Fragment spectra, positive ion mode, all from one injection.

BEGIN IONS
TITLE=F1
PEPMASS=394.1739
120.006 168
130.075 82
132.079 178
148.037 111 C3H6N3O4+
149.032 118
179.900 100
187.085 161
199.068 214
200.079 121
227.069 999 C14H11O3+
228.076 360 C12H10N3O2+
229.817 61
240.273 114
241.079 121
242.088 57
242.949 182
245.859 146
251.067 136
268.098 285 C16H14NO3+
269.082 382 C16H13O4+
270.083 182
285.171 171
296.857 185
309.149 111 C20H21O3+ loss of C2H3N3O
310.140 153
317.892 200
320.987 93
326.140 507 C19H20NO4+ loss of C3H4N2
327.140 96
END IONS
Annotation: Likely Cc1coc2cc3oc(=O)c(CCC(=O)NCCCn4ccnc4)c(C)c3cc12 or a close isomer (C22H23N3O4, [M+H]+). Class: Coumarins and derivatives. Eluted at 3.5 min.
Candidates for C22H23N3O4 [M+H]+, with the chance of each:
- Cc1coc2cc3oc(=O)c(CCC(=O)NCCCn4ccnc4)c(C)c3cc12, p=43%
- something else, p=57%

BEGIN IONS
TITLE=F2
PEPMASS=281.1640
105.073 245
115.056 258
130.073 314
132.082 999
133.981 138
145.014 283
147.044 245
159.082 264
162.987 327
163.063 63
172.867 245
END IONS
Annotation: Tentative composition C18H21N2O+. This scan alone may not settle the call. Some main peaks are unassigned, so the spectrum may be mixed. Eluted at 3.9 min.

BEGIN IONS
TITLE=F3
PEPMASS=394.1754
102.914 57
106.078 137
142.076 94
146.990 77
149.022 99
176.111 119
178.026 102 C7H4N3O3+
184.803 94
199.078 102
201.012 70
213.094 87 C14H13O2+
215.150 62
216.823 147
218.956 82
227.070 999 C14H11O3+ from *Cc1c(C)c2cc3c(C)coc3cc2oc1=O
228.075 268
228.750 45
228.946 107
241.090 231
241.122 77 C16H17O2+
242.088 82
258.958 122
268.093 176
269.081 266 C16H13O4+ from *C(=O)CCc1c(C)c2cc3c(C)coc3cc2oc1=O
270.079 204 C15H12NO4+
270.103 147
271.085 70
309.132 67
311.158 97
325.704 92
326.139 420 C19H20NO4+ from *CCCNC(=O)CCc1c(C)c2cc3c(C)coc3cc2oc1=O
327.146 288
351.162 117
366.971 85
367.165 72 C21H23N2O4+ loss of HCN
378.878 89
END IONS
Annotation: Likely Cc1coc2cc3oc(=O)c(CCC(=O)NCCCn4ccnc4)c(C)c3cc12 (C22H23N3O4, [M+H]+). Class: Coumarins and derivatives. Eluted at 3.6 min.
Candidates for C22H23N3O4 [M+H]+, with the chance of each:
- Cc1coc2cc3oc(=O)c(CCC(=O)NCCCn4ccnc4)c(C)c3cc12, p=83%
- something else, p=17%

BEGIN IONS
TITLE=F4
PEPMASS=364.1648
96.930 59
105.068 81 C3H9N2O2+
107.025 105 C5H3N2O+
110.130 59
114.911 63
115.054 85 C9H7+
117.052 171
130.043 96
130.065 597 C9H8N+
130.164 41
131.066 98
132.081 999 C9H10N+
133.082 162
134.092 83 C4H12N3O2+
146.058 90 C4H8N3O3+
188.068 317
189.045 57
195.884 85
225.905 74
226.126 35
227.106 61 C15H15O2+
271.138 76
308.928 105
322.129 52
335.125 53
END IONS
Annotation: C21H22N3O3+; most likely C21H21N3O3 as [M+H]+. No structure assigned. Class: Carboxylic acids and derivatives. Eluted at 3.7 min.
Candidates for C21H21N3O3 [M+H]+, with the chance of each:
- O=C(O)C(Cc1c[nH]c2ccccc12)NC(=O)C1Cc2ccccc2CN1, p=44%
- O=C(O)C(Cc1cc2ccccc2[nH]1)NC(=O)C1Cc2ccccc2CN1, p=7%
- something else, p=49%

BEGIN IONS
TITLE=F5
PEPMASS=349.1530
105.034 265 C7H5O+
127.930 298
153.023 245
185.887 278
195.119 258 C15H15+
201.001 251
221.112 245
242.100 278
253.099 265 C15H13N2O2+ loss of C6H8O
257.110 271 C18H13N2+ loss of C3H8O3
262.968 245
269.100 271 C20H13O+ loss of CH8N2O2
270.093 324 C19H12NO+ loss of C2H9NO2
274.118 324
276.142 298 C19H18NO+ loss of C2H3NO2
287.006 370
287.118 278 C19H15N2O+ loss of C2H6O2
287.185 324
288.133 278
289.129 390
291.114 304 C18H15N2O2+ loss of C3H6O
291.865 271
301.147 265
306.148 370 C20H20NO2+ loss of HNCO
307.137 344 C20H19O3+ loss of CH2N2
315.114 536 C20H15N2O2+ loss of CH6O
316.125 953
317.123 734
318.130 284
320.873 251
330.134 324
331.145 999 C21H19N2O2+ loss of H2O
332.148 331
334.146 390
335.143 291 C20H19N2O3+ loss of CH2
349.158 642 precursor
END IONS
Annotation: Tentative composition C21H21N2O3+. Eluted at 3.8 min.

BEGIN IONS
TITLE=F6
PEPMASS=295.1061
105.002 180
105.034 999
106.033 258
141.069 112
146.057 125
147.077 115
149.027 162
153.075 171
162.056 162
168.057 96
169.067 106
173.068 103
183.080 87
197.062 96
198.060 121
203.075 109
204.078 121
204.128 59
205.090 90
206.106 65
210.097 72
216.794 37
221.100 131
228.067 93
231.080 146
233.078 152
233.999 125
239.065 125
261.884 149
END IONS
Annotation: Ion formula C17H15N2O3+; adduct and structure open. This scan alone may not settle the call. Eluted at 4.1 min.

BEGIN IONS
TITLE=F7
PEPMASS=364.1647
105.072 100 C8H9+
115.052 135 C4H7N2O2+
117.054 99 C5H9O3+
118.059 48
122.902 44
128.045 56 C4H6N3O2+
130.067 318 C9H8N+
131.068 91
132.081 999 C9H10N+
133.085 96
137.061 36
146.063 37
159.087 55
164.944 60
169.073 43
188.073 51 C11H10NO2+
196.132 55
215.083 40
228.166 64
233.017 39
254.253 56
264.128 48
276.126 54
282.104 41 C19H12N3+ loss of C2H10O3
290.123 35
290.147 47
307.116 49
314.848 55
319.149 96 C20H19N2O2+ loss of CH3NO
320.873 50
326.146 49
331.144 36
341.160 63
345.002 40
END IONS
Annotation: C21H22N3O3+; most likely C21H21N3O3 as [M+H]+. No structure assigned. Class: Carboxylic acids and derivatives. Eluted at 3.7 min.
Candidates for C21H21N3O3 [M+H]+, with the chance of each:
- O=C(O)C(Cc1c[nH]c2ccccc12)NC(=O)C1Cc2ccccc2CN1, p=12%
- something else, p=88%

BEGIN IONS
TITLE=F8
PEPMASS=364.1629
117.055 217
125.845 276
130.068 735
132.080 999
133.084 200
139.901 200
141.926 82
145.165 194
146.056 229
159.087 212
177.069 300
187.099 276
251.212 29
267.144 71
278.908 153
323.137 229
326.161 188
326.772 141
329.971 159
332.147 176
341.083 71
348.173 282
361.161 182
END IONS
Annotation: Likely O=C(O)C(Cc1c[nH]c2ccccc12)NC(=O)C1Cc2ccccc2CN1 or a close isomer (C21H21N3O3, [M+H]+). Eluted at 3.7 min.

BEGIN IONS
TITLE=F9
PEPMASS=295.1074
97.107 120
99.001 82
104.880 57
105.034 999 C7H5O+
106.037 172
106.957 57
118.063 75
119.031 102
128.047 106
132.041 77
133.075 79 C8H9N2+
144.047 36
146.061 100 C9H8NO+
160.131 50
166.939 106
171.055 100 C10H7N2O+
183.080 88 C13H11O+
185.060 66 C12H9O2+
193.089 23
200.093 70
204.086 88
206.102 93
207.094 106 C14H11N2+ loss of C3H4O3
221.114 138
222.114 111
234.076 59
277.099 70 C17H13N2O2+ loss of H2O
END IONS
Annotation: Tentatively N#CC1C(O)C(O)c2ccccc2N1C(=O)c1ccccc1 or a related isomer (C17H14N2O3, [M+H]+). Eluted at 4.2 min.
Candidates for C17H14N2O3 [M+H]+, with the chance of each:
- N#CC1C(O)C(O)c2ccccc2N1C(=O)c1ccccc1, p=43%
- something else, p=57%

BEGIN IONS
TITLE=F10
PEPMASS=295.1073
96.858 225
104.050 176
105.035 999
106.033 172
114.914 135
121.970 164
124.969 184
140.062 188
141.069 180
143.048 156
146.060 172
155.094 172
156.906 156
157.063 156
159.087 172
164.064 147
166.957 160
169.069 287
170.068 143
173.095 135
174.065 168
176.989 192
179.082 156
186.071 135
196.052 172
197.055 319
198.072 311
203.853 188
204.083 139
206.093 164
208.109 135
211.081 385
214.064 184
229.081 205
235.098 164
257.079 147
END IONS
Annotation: Ion formula C17H15N2O3+; adduct and structure open. This scan alone may not settle the call. Eluted at 4.1 min.

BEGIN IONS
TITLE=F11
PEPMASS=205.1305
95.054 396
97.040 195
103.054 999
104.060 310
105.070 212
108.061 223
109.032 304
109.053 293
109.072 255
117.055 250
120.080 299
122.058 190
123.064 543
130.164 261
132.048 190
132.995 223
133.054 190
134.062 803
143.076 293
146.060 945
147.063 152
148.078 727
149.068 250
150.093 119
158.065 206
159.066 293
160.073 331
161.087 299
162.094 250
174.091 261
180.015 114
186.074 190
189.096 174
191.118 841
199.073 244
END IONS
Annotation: Mass differences fit CH5N to 174.091, C2H7N to 160.073, C4H8 to 149.068. Formula: undetermined. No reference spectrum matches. Eluted at 4.0 min.

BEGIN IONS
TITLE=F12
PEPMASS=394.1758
109.030 52 C6H5O2+
128.065 61
132.051 43
132.087 46
149.026 52
154.069 43
160.986 45
199.199 72
200.074 53
201.083 45
207.056 50 C13H7N2O+
207.257 44
227.072 999 C14H11O3+
228.040 44 C11H6N3O3+
228.072 278
229.075 46
229.096 55 C13H13N2O2+
232.874 49
241.087 139 C15H13O3+
255.123 50
257.104 45
267.278 63
268.017 67
268.090 99
268.930 57
269.083 269 C16H13O4+
270.089 114
270.938 50
308.121 61 C21H14N3+ loss of CH10O4
308.145 56
326.139 322 C19H20NO4+ loss of C3H4N2
327.142 90
329.212 49
335.132 51 C21H19O4+ loss of CH5N3
370.242 76
373.962 48
END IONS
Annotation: Likely Cc1coc2cc3oc(=O)c(CCC(=O)NCCCn4ccnc4)c(C)c3cc12 or a close isomer (C22H23N3O4, [M+H]+). Class: Coumarins and derivatives. Eluted at 3.6 min.
Candidates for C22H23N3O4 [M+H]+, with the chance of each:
- Cc1coc2cc3oc(=O)c(CCC(=O)NCCCn4ccnc4)c(C)c3cc12, p=43%
- Cc1coc2c(C)c3oc(=O)c(CC(=O)NCCCn4ccnc4)c(C)c3cc12, p=3%
- something else, p=54%

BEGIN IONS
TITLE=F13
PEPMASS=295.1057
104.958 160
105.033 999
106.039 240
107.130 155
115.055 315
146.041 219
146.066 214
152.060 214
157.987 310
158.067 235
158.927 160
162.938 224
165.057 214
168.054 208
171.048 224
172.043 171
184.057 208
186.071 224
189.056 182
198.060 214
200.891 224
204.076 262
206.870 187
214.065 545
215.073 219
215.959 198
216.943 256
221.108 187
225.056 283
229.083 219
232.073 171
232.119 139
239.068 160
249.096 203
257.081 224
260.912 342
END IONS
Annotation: Ion formula C17H15N2O3+; adduct and structure open. This scan alone may not settle the call. Some main peaks are unassigned, so the spectrum may be mixed. Eluted at 4.1 min.

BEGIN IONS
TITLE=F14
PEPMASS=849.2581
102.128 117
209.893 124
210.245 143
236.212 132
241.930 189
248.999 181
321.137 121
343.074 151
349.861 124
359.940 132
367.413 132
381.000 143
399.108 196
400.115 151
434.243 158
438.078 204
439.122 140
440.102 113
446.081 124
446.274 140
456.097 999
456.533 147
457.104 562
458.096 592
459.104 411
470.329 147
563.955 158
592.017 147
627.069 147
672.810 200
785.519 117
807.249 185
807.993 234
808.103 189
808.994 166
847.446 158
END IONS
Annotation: Mass differences fit C2H2O to 807.249. Low-mass fragments fit 102.128 C6H16N+. Formula: undetermined. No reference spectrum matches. Eluted at 3.8 min.

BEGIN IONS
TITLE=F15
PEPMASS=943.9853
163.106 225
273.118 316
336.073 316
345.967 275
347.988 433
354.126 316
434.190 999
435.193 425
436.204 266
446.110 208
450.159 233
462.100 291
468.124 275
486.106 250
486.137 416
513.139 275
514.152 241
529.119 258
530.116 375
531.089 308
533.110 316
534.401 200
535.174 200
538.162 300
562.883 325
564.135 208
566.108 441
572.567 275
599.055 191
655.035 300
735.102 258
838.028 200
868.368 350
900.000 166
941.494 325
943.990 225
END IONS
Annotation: Mass differences fit CO2 to 900.000. Low-mass fragments fit 163.106 C6H15N2O3+. Formula: undetermined. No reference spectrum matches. Eluted at 4.0 min.

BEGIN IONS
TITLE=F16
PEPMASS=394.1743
97.058 104
118.061 187 C3H8N3O2+
132.074 166
133.082 171
149.020 166
164.993 121
199.076 191 C13H11O2+
200.065 104 C7H10N3O4+
223.078 150 C15H11O2+
226.154 208
226.867 137
226.945 33
227.069 999 C14H11O3+
228.064 142 C13H10NO3+
228.100 104
229.081 150
241.081 341
241.089 162
242.122 100
255.142 154
263.992 142
268.099 354 C16H14NO3+
269.088 308
269.825 67
270.099 125
270.270 79
281.810 21
305.134 204
326.139 620 C19H20NO4+ loss of C3H4N2
327.175 196
330.847 183
370.250 92
373.239 83
END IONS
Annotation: Tentatively Cc1coc2cc3oc(=O)c(CCC(=O)NCCCn4ccnc4)c(C)c3cc12 (C22H23N3O4, [M+H]+). Class: Coumarins and derivatives. Eluted at 3.5 min.
Candidates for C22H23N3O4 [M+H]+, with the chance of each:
- Cc1coc2cc3oc(=O)c(CCC(=O)NCCCn4ccnc4)c(C)c3cc12, p=52%
- Cc1oc2cc3oc(=O)c(CC(=O)NCCCn4ccnc4)c(C)c3cc2c1C, p=5%
- Cc1coc2c1c(C)cc1oc(=O)c(CC(=O)NCCCn3ccnc3)c(C)c12, p=4%
- Cc1coc2c(C)c3oc(=O)c(CC(=O)NCCCn4ccnc4)c(C)c3cc12, p=4%
- something else, p=35%

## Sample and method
Mass spectrometer: maXis
Run type: standard
Method: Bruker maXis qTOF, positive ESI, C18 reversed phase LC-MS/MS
Material: natural product library compound MLS000728598
Dataset: NIH Natural Products Library
